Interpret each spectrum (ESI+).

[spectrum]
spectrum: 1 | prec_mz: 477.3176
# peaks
pico 477.3184 intens. 100 (C26H46NaO6+ precursor) | pico 459.3079 intens. 27 (C26H44NaO5+ loss of H2O) | pico 445.2898 intens. 11 (C25H42NaO5+ loss of CH4O)
pico 460.3111 intens. 10 | pico 475.3038 intens. 8 | pico 427.2775 intens. 3
pico 446.2927 intens. 3 | pico 457.2878 intens. 2 | pico 133.1028 intens. 2
pico 157.1040 intens. 2 | pico 474.3160 intens. 2 | pico 119.0848 intens. 1 (C9H11+)
pico 461.3174 intens. 1 | pico 253.1949 intens. 1 (C19H25+) | pico 199.1520 intens. 1
pico 159.1131 intens. 1 | pico 209.1359 intens. 1 | pico 389.2522 intens. 1
pico 201.1642 intens. 1 | pico 173.1302 intens. 1 | pico 213.1266 intens. 1
pico 267.1805 intens. 1 | pico 275.1688 intens. 1 | pico 215.1823 intens. 1
pico 135.1192 intens. 1 | pico 109.1044 intens. 1 | pico 393.2791 intens. 1
pico 185.1358 intens. 1
Call: Best ion formula, uncertain: C26H46NaO6+. RT = 329 s

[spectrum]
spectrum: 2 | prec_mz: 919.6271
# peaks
pico 471.3066 intens. 100 | pico 503.3330 intens. 34 | pico 472.3127 intens. 28
pico 469.2849 intens. 12 | pico 443.3107 intens. 10 | pico 473.3120 intens. 10
pico 427.3193 intens. 8 | pico 501.3179 intens. 7 | pico 445.3303 intens. 6
pico 409.3094 intens. 6 | pico 367.2950 intens. 5 (C24H40NaO+) | pico 504.3357 intens. 5
pico 385.3134 intens. 5 | pico 395.2917 intens. 5 | pico 413.3047 intens. 5
pico 271.2040 intens. 4 | pico 470.2997 intens. 4 | pico 441.2798 intens. 4
pico 396.3000 intens. 3 | pico 463.3359 intens. 3 | pico 414.3085 intens. 3
pico 919.6215 intens. 3 (C54H88NaO10+ precursor) | pico 396.2712 intens. 3 | pico 501.2538 intens. 2
pico 474.3271 intens. 2 | pico 272.2066 intens. 2 | pico 444.3223 intens. 2
pico 397.3099 intens. 2
Call: The ion is C54H88NaO10+. A better scan would help confirm this. RT = 341 s

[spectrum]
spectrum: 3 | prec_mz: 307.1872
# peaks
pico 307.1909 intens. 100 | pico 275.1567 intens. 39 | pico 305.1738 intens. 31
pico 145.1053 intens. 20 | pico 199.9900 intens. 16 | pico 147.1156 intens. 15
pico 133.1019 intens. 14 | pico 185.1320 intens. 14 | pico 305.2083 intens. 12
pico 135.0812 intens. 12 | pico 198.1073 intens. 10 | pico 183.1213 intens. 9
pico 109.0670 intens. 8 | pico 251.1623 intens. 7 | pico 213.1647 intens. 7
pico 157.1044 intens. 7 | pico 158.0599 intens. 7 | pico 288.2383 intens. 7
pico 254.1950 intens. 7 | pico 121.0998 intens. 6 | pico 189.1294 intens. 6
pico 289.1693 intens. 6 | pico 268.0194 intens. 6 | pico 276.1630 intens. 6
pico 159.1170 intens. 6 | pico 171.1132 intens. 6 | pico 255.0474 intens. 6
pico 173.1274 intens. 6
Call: Low-mass fragments fit 133.1019 C10H13+. Formula: undetermined. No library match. RT = 275 s

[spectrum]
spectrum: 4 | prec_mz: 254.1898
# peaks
pico 254.1908 intens. 100 (C18H24N+ precursor) | pico 210.1281 intens. 41 (C15H16N+ loss of C3H8) | pico 196.1131 intens. 36 (C14H14N+ loss of C4H10)
pico 224.1429 intens. 20 (C16H18N+ loss of C2H6) | pico 170.0968 intens. 19 (C12H12N+ loss of C6H12) | pico 198.1286 intens. 18 (C14H16N+ loss of C4H8)
pico 184.1131 intens. 18 (C13H14N+ loss of C5H10) | pico 182.0972 intens. 17 (C13H12N+ loss of C5H12) | pico 171.1041 intens. 16
pico 211.1329 intens. 9 | pico 172.1108 intens. 8 (C12H14N+ loss of C6H10) | pico 185.1184 intens. 8
pico 212.1383 intens. 7 | pico 225.1492 intens. 6 | pico 181.0901 intens. 6
pico 199.1324 intens. 6 | pico 168.0791 intens. 5 (C12H10N+ loss of C6H14) | pico 197.1183 intens. 5
pico 169.0867 intens. 3 | pico 226.1570 intens. 3 (C16H20N+ loss of C2H4) | pico 180.0854 intens. 3
pico 226.1228 intens. 2 | pico 183.1000 intens. 2 | pico 107.0868 intens. 2 (C8H11+ loss of C10H13N)
pico 156.0771 intens. 2 | pico 225.1193 intens. 2 | pico 146.0647 intens. 2
pico 149.1178 intens. 2
Call: Best ion formula, uncertain: C18H24N+. RT = 280 s

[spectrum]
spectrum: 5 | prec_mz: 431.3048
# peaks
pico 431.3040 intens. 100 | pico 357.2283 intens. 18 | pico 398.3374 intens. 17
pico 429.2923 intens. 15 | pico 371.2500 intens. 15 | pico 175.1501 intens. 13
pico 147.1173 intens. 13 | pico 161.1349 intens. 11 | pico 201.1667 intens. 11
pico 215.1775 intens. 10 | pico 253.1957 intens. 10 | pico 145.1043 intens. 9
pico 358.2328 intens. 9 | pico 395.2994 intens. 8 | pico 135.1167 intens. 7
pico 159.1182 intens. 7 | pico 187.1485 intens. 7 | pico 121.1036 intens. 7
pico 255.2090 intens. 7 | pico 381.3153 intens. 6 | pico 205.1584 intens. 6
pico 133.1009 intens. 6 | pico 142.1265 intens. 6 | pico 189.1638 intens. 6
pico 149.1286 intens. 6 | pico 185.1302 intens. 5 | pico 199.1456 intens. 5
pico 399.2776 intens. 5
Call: Neutral losses: CH4O to 399.2776. Low-mass fragments fit 147.1173 C11H15+, 135.1167 C10H15+. Formula: undetermined. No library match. RT = 352 s

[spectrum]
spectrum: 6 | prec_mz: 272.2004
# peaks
pico 272.1996 intens. 100 (C18H26NO+ precursor) | pico 214.1230 intens. 44 (C14H16NO+ loss of C4H10) | pico 201.1147 intens. 13
pico 200.1071 intens. 9 (C13H14NO+ loss of C5H12) | pico 215.1259 intens. 5 | pico 228.1402 intens. 3
pico 229.1491 intens. 3 | pico 200.0640 intens. 2 | pico 146.0990 intens. 2
pico 230.1522 intens. 2 (C15H20NO+ loss of C3H6) | pico 229.1285 intens. 2 | pico 186.0921 intens. 2 (C12H12NO+ loss of C6H14)
pico 202.1243 intens. 2 | pico 148.1140 intens. 2 | pico 243.1613 intens. 2
pico 144.0712 intens. 1 | pico 184.1100 intens. 1 | pico 174.0937 intens. 1
pico 270.1917 intens. 1 | pico 120.0471 intens. 1 | pico 244.1572 intens. 1
pico 137.1026 intens. 1 | pico 145.0986 intens. 1 | pico 176.1477 intens. 1
pico 105.0732 intens. 1 | pico 106.0710 intens. 1 | pico 226.1224 intens. 1
pico 156.0851 intens. 1
Call: Best ion formula, uncertain: C18H26NO+. RT = 326 s

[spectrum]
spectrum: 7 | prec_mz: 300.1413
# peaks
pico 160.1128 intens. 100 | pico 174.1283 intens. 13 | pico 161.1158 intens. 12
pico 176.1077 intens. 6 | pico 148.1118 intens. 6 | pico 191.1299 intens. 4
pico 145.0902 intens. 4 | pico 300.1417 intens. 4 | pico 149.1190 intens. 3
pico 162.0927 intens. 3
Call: Low-mass fragments fit 160.1128 C11H14N+, 148.1118 C10H14N+. Ranked ion formulas (unconfirmed): C14H22NO6+ (score 0.40, explains 94%). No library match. RT = 320 s

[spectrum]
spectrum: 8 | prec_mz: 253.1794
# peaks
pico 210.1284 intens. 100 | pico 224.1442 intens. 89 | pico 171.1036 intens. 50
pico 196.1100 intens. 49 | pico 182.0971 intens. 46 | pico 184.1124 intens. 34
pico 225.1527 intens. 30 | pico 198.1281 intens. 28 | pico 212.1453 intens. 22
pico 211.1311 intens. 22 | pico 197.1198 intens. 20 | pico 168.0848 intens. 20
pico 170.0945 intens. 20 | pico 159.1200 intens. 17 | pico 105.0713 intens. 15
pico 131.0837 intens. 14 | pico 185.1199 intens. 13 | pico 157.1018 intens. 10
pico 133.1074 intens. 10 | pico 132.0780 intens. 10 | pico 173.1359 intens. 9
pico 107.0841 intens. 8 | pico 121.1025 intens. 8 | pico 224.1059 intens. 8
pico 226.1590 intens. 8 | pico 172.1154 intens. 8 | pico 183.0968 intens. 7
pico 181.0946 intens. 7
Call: Best ion formula, uncertain: C15H25O3+. A better scan would help confirm this. Some main peaks are unassigned, so the spectrum may be mixed. RT = 277 s

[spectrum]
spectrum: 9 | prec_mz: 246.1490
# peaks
pico 214.1225 intens. 100 (C14H16NO+ loss of CH4O) | pico 186.1279 intens. 25 (C13H16N+ loss of C2H4O2) | pico 157.0914 intens. 18
pico 158.0968 intens. 17 (C11H12N+ loss of C4H8O2) | pico 160.0777 intens. 17 | pico 215.1247 intens. 10
pico 246.1476 intens. 10 (C15H20NO2+ precursor) | pico 181.0932 intens. 9 | pico 187.1339 intens. 9
pico 125.0962 intens. 9 (C8H13O+ loss of C7H7NO) | pico 199.0983 intens. 9 | pico 171.1093 intens. 9
pico 185.0820 intens. 9 | pico 184.0784 intens. 9 | pico 146.0971 intens. 9 (C10H12N+ loss of C5H8O2)
pico 132.0802 intens. 9 (C9H10N+ loss of C6H10O2) | pico 118.0620 intens. 8 | pico 197.1176 intens. 8
pico 153.0930 intens. 8 | pico 156.0831 intens. 7 | pico 121.0645 intens. 7 (C8H9O+ loss of C7H11NO)
pico 170.0953 intens. 7 (C12H12N+ loss of C3H8O2) | pico 202.0880 intens. 7 | pico 95.0844 intens. 6 (C7H11+ loss of C8H9NO2)
pico 196.1131 intens. 6 (C14H14N+ loss of CH6O2) | pico 228.1371 intens. 6 (C15H18NO+ loss of H2O) | pico 167.0742 intens. 6
pico 169.1068 intens. 5
Call: Best ion formula, uncertain: C15H20NO2+. RT = 319 s

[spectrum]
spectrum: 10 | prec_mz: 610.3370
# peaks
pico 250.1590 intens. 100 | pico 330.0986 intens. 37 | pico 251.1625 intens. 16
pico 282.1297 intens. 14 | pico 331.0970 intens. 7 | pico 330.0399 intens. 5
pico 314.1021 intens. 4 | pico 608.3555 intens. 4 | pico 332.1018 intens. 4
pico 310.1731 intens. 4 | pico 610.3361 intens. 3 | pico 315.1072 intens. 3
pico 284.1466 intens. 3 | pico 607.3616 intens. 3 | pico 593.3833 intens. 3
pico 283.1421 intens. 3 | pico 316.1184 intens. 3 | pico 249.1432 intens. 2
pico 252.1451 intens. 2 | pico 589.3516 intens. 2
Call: Ranked ion formulas (unconfirmed): C35H48NO8+ (score 0.13, explains 84%). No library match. RT = 347 s

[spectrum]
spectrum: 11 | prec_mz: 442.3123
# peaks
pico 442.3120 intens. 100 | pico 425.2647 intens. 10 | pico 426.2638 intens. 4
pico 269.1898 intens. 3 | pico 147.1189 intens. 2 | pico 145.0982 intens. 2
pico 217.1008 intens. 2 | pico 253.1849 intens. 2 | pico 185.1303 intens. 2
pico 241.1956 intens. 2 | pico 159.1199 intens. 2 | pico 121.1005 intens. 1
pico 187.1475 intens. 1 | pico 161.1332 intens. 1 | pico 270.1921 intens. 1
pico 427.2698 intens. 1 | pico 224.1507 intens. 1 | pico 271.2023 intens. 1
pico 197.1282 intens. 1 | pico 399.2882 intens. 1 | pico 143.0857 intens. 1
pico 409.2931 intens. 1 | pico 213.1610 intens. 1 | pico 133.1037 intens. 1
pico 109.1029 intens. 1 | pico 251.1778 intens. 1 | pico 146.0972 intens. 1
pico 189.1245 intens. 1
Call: Low-mass fragments fit 161.1332 C12H17+, 143.0857 C11H11+. Formula: undetermined. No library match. RT = 334 s

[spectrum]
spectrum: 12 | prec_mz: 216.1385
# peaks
pico 216.1371 intens. 100 (C14H18NO+ precursor) | pico 172.0771 intens. 85 (C11H10NO+ loss of C3H8) | pico 187.0992 intens. 44
pico 186.0896 intens. 29 (C12H12NO+ loss of C2H6) | pico 198.1310 intens. 27 | pico 188.1005 intens. 25
pico 173.0781 intens. 16 | pico 158.0963 intens. 14 (C11H12N+ loss of C3H6O) | pico 118.0677 intens. 14
pico 185.0843 intens. 13 | pico 156.0809 intens. 12 (C11H10N+ loss of C3H8O) | pico 120.0812 intens. 12 (C8H10N+ loss of C6H8O)
pico 160.1056 intens. 12 | pico 214.1188 intens. 12 | pico 159.1033 intens. 11
pico 144.0839 intens. 11 | pico 168.0801 intens. 10 (C12H10N+ loss of C2H8O) | pico 143.0762 intens. 10
pico 182.0886 intens. 9 | pico 128.0620 intens. 9 | pico 157.0877 intens. 8
pico 158.0544 intens. 8 | pico 188.1384 intens. 8 | pico 123.0847 intens. 8
pico 199.1330 intens. 8 | pico 159.0644 intens. 7 | pico 132.0820 intens. 7 (C9H10N+ loss of C5H8O)
pico 129.0703 intens. 7 (C10H9+ loss of C4H9NO)
Call: C14H18NO+; most likely C14H17NO as [M+H]+. No structure assigned. RT = 304 s

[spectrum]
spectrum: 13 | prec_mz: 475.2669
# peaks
pico 319.1877 intens. 100 (C19H27O4+ loss of C8H12O3) | pico 475.2738 intens. 26 (C27H39O7+ precursor) | pico 320.1901 intens. 23
pico 361.2011 intens. 16 (C21H29O5+ loss of C6H10O2) | pico 301.1757 intens. 15 | pico 473.2949 intens. 13
pico 473.2508 intens. 12 | pico 253.1930 intens. 7 (C19H25+) | pico 107.0831 intens. 6
pico 457.2603 intens. 6 (C27H37O6+ loss of H2O) | pico 213.1580 intens. 5 | pico 211.1467 intens. 5 (C16H19+)
pico 343.1863 intens. 5 | pico 159.1190 intens. 5 | pico 302.1749 intens. 5
pico 459.2562 intens. 4 | pico 269.1910 intens. 4 (C19H25O+) | pico 171.1196 intens. 4
pico 157.1037 intens. 4 | pico 229.1646 intens. 4 | pico 264.1661 intens. 4
pico 423.2926 intens. 4 | pico 472.2860 intens. 4 | pico 249.1481 intens. 4
pico 209.1298 intens. 4 | pico 251.1784 intens. 4 | pico 145.0996 intens. 4
pico 255.0950 intens. 4
Call: Best ion formula, uncertain: C27H39O7+. RT = 306 s

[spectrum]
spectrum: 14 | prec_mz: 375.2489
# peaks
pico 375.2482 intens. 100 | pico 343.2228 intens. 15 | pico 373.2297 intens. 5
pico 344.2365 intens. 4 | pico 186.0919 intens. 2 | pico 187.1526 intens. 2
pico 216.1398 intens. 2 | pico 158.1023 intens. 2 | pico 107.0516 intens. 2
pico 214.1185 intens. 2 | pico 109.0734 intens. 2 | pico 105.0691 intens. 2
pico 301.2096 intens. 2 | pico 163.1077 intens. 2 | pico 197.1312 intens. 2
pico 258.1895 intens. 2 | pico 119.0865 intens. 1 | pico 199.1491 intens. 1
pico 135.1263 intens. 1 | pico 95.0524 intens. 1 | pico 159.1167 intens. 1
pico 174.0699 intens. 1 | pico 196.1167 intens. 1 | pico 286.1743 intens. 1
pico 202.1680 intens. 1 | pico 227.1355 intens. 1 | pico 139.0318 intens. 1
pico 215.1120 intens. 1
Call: Neutral losses: CH4O to 343.2228. Low-mass fragments fit 159.1167 C12H15+. Formula: undetermined. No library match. RT = 355 s

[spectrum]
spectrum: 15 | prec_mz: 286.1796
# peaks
pico 174.0924 intens. 100 (C11H12NO+ loss of C7H12O) | pico 156.0825 intens. 13 | pico 175.0936 intens. 13
pico 286.1806 intens. 8 (C18H24NO2+ precursor) | pico 167.1419 intens. 4 | pico 184.1140 intens. 2
pico 174.1272 intens. 2 | pico 157.0898 intens. 2
Call: C18H24NO2+; most likely C18H23NO2 as [M+H]+. No structure assigned. A better scan would help confirm this. RT = 350 s

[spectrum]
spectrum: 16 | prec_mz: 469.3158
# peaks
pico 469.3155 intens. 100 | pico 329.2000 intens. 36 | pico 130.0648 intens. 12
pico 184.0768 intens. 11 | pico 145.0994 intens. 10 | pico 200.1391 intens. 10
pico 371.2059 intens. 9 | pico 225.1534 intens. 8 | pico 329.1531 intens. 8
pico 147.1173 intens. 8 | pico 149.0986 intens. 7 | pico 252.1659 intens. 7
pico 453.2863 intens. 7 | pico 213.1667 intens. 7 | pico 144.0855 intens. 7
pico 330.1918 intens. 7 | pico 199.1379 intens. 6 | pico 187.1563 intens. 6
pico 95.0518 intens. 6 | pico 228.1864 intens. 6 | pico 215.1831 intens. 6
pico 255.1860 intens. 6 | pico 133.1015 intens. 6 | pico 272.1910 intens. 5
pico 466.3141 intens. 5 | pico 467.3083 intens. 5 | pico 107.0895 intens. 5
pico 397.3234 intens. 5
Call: Low-mass fragments fit 147.1173 C11H15+, 133.1015 C10H13+. Formula: undetermined. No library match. RT = 326 s

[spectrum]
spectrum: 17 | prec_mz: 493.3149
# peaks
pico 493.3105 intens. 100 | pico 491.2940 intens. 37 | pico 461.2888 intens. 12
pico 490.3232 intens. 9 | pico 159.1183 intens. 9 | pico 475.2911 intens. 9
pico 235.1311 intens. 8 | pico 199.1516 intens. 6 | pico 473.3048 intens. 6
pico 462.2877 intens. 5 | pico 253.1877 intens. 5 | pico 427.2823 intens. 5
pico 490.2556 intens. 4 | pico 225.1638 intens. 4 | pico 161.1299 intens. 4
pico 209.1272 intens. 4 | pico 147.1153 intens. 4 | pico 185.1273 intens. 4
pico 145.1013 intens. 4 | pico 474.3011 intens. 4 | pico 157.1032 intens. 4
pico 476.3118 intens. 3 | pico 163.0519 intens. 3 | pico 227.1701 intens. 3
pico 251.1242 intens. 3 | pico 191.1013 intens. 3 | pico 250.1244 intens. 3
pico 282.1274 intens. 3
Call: Neutral losses: CH4O to 461.2888. Low-mass fragments fit 145.1013 C11H13+. Formula: undetermined. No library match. RT = 305 s

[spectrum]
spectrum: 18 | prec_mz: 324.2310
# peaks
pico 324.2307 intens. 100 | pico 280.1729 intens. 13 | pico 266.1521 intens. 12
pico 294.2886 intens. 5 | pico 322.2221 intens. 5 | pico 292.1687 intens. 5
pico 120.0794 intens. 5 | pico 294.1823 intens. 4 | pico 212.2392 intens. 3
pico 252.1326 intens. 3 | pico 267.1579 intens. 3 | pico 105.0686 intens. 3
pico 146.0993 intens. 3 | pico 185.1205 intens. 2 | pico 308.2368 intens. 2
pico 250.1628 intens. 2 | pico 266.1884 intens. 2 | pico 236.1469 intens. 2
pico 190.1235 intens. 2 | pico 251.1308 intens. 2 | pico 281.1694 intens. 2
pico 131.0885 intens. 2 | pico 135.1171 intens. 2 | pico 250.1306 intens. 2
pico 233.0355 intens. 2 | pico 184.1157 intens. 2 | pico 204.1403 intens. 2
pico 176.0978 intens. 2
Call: Low-mass fragments fit 135.1171 C10H15+. Formula: undetermined. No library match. RT = 354 s

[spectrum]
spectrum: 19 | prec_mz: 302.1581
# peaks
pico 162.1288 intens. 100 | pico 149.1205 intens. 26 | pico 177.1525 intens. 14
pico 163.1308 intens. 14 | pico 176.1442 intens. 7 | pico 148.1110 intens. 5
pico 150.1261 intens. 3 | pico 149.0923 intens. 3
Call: Ranked ion formulas (unconfirmed): C14H24NO6+ (score 0.60, explains 74%). If C14H24NO6+: fragment formulas: 176.1442 C12H18N+, 162.1288 C11H16N+. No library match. RT = 297 s

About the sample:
Source given for the study: animalia
Instrument: maXis
Preparation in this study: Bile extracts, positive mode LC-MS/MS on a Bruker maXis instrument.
Method: positive mode LC-MS/MS, maXis
Material: bile
Project: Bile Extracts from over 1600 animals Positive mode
